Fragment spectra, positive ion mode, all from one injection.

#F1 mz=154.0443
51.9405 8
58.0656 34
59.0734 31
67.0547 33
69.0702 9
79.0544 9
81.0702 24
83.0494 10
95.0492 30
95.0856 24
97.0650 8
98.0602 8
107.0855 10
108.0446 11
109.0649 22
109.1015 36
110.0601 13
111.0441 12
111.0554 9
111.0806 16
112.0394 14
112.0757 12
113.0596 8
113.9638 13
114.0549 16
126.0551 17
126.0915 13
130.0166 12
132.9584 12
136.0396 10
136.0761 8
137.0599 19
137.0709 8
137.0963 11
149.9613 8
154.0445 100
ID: Low-mass fragments fit 109.0649 C7H9O+, 95.0492 C6H7O+, 83.0494 C5H7O+, 81.0702 C6H9+, 79.0544 C6H7+, 67.0547 C5H7+. tR 1.9 min.

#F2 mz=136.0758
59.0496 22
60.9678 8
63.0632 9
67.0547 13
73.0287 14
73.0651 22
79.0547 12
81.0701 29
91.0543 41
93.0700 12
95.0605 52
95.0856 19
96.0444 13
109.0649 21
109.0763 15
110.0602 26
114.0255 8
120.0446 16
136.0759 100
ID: Composition C8H10NO+; not identified further. Estimated probability 0.97. tR 1.9 min.
Peak formulas, by exact mass: 59.0496 C3H7O+ (loss of C5H3N); 67.0547 C5H7+ (loss of C3H3NO); 79.0547 C6H7+ (loss of C2H3NO); 81.0701 C6H9+ (loss of C2HNO); 91.0543 C7H7+ (loss of CH3NO); 93.0700 C7H9+ (loss of HNCO); 96.0444 C5H6NO+ (loss of C3H4); 109.0649 C7H9O+ (loss of HCN); 110.0602 C6H8NO+ (loss of C2H2); 120.0446 C7H6NO+ (loss of CH4); 136.0759 precursor

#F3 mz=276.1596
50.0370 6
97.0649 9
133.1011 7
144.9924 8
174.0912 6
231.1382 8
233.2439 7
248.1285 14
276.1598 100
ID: Likely formula C16H21NO3 ([M+H]+, ion C16H22NO3+). Estimated probability 0.84. tR 1.9 min.
Peak formulas, by exact mass: 97.0649 C6H9O+; 133.1011 C10H13+; 174.0912 C11H12NO+; 231.1382 C15H19O2+ (loss of CH3NO); 248.1285 C14H18NO3+ (loss of C2H4); 276.1598 precursor

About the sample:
Instrument: Q Exactive
Run details: run type: pooled QC; method: pooled QC mix
Tags: Human milk, Breastmilk
